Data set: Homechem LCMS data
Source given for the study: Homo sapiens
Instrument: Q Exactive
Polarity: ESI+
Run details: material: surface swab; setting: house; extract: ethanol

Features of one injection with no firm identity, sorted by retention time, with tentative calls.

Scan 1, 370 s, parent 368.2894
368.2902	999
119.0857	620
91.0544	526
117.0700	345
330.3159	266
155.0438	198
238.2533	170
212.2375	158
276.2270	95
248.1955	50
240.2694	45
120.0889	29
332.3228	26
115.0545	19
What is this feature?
Best ion formula, uncertain: C23H41ClN+. What was isolated is the M+2 isotope of that ion.

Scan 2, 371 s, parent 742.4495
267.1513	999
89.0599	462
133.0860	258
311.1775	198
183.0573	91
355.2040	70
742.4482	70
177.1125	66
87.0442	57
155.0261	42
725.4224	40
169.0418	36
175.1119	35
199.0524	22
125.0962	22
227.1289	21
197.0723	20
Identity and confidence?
Formula candidates: C35H69NO13P+ (score 0.19, explains 100%). By mass alone: 133.0860 C6H13O3+, 89.0599 C4H9O2+, 87.0442 C4H7O2+.

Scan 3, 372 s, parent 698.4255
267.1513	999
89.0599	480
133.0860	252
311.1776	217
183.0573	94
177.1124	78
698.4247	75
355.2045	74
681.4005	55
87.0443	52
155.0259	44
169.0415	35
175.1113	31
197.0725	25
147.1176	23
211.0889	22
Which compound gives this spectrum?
Formula candidates: C33H65NO12P+ (score 0.72, explains 100%). By mass alone: 133.0860 C6H13O3+, 89.0599 C4H9O2+, 87.0443 C4H7O2+.

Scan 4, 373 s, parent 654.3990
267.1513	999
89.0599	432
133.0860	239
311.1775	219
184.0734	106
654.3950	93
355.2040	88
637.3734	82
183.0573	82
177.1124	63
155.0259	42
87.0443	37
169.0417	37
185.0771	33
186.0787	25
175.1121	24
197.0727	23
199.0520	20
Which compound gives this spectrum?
By mass alone: 133.0860 C6H13O3+, 89.0599 C4H9O2+.

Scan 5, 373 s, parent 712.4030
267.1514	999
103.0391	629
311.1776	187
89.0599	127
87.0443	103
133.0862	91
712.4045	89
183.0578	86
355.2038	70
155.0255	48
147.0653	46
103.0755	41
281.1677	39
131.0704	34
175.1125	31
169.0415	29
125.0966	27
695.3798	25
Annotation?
Formula candidates: C33H63NO13P+ (score 0.12, explains 100%). By mass alone: 133.0862 C6H13O3+, 103.0391 C4H7O3+, 89.0599 C4H9O2+, 87.0443 C4H7O2+.

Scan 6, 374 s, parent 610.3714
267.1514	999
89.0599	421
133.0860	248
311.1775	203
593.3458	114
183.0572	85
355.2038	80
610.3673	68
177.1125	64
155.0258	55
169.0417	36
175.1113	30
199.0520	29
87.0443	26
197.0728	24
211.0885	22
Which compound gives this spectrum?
Formula candidates: C29H57NO10P+ (score 0.89, explains 95%). Precursor loses NH3 to 593.3458. By mass alone: 133.0860 C6H13O3+, 89.0599 C4H9O2+.

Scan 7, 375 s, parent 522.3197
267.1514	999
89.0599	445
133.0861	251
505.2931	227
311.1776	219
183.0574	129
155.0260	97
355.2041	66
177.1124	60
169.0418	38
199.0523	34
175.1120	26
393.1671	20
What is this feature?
Ion C26H49ClNO7+, likely [M+NH4]+ of C26H45ClO7; structure open.
Possible structures for C26H45ClO7 [M+NH4]+ (probability): CC(C)(C)CC(C)(C)c1ccc(OCCOCCOCCOCCOCCOCCO)c(Cl)c1 (in silico) 0.19; none of these 0.81

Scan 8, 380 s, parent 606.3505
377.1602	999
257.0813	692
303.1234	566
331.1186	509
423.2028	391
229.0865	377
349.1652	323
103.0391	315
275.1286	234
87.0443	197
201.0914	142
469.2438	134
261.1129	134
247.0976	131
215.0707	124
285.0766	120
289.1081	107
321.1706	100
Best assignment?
Best ion formula, uncertain: C30H48N5O8+. This spectrum alone may not be enough to confirm it.
